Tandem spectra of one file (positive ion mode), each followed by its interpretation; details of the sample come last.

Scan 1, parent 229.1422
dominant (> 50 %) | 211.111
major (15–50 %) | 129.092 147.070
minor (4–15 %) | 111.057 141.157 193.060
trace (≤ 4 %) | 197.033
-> Composition C12H21O4+; not identified further. A better scan would help confirm this. Much of the strong signal is not assigned to this ion. Observed at 7 s.

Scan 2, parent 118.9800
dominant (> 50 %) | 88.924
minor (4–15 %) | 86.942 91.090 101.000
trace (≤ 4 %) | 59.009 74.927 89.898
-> Likely inorganic or metal-containing ion. Confidence 0.80. Observed at 21 s.

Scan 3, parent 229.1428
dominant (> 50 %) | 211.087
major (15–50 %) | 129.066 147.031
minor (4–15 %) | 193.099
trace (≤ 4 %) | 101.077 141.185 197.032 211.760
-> Tentative composition C12H21O4+. A better scan would help confirm this. Much of the strong signal is not assigned to this ion. Observed at 43 s.

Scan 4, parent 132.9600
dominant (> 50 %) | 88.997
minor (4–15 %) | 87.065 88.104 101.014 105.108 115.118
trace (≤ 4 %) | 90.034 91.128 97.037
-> Likely inorganic or metal-containing ion. A better scan would help confirm this. Confidence 0.78. Observed at 50 s.

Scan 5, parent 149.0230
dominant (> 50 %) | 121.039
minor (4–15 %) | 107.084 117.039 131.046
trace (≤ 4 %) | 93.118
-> Tentative composition C8H5O3+. A better scan would help confirm this. Much of the strong signal is not assigned to this ion. Observed at 53 s.

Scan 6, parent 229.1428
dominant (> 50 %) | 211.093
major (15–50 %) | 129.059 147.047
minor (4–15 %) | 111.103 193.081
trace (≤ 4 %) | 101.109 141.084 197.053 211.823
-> Tentative composition C12H21O4+. A better scan would help confirm this. Much of the strong signal is not assigned to this ion. Observed at 72 s.

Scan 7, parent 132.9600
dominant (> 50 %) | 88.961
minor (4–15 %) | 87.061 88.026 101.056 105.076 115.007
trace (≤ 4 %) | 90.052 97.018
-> Likely inorganic or metal-containing ion. A better scan would help confirm this. Confidence 0.78. Observed at 74 s.

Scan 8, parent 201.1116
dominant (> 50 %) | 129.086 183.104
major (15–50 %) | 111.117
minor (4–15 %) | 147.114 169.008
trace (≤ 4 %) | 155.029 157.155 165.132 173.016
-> Tentative composition C10H17O4+. A better scan would help confirm this. Observed at 76 s.

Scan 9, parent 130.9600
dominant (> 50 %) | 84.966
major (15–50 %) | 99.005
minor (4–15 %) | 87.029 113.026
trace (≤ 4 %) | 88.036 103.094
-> Likely inorganic or metal-containing ion. A better scan would help confirm this. Confidence 0.78. Observed at 86 s.

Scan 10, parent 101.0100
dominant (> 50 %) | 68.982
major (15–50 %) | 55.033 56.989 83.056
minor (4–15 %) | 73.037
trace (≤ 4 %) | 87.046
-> Likely inorganic or metal-containing ion. A better scan would help confirm this. Confidence 0.78. Observed at 87 s.

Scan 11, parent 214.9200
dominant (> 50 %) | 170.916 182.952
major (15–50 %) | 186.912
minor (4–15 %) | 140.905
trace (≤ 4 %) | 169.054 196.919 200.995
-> Likely inorganic or metal-containing ion. A better scan would help confirm this. Confidence 0.78. Observed at 93 s.

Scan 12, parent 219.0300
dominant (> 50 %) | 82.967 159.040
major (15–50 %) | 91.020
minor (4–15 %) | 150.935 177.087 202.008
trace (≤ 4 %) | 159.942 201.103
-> Likely inorganic or metal-containing ion. A better scan would help confirm this. Confidence 0.78. Observed at 105 s.

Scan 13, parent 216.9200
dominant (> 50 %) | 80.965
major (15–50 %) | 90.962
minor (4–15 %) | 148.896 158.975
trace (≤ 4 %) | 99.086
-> Likely inorganic or metal-containing ion. Confidence 0.80. Observed at 108 s.

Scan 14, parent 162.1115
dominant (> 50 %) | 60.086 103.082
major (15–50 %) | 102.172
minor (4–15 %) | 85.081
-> Tentative composition C7H16NO3+. A better scan would help confirm this. Much of the strong signal is not assigned to this ion. Observed at 111 s.

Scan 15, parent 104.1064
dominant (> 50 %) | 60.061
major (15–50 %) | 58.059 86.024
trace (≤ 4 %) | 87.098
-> Tentative composition C5H14NO+. Much of the strong signal is not assigned to this ion. Observed at 113 s.

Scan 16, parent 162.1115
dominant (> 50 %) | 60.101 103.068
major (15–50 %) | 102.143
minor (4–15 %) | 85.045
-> Tentative composition C7H16NO3+. Much of the strong signal is not assigned to this ion. Observed at 115 s.

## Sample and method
Source: Homo sapiens
Mass spectrometer: LTQ Orbitrap Velos (Thermo Scientific)
Material: maternal plasma
Title: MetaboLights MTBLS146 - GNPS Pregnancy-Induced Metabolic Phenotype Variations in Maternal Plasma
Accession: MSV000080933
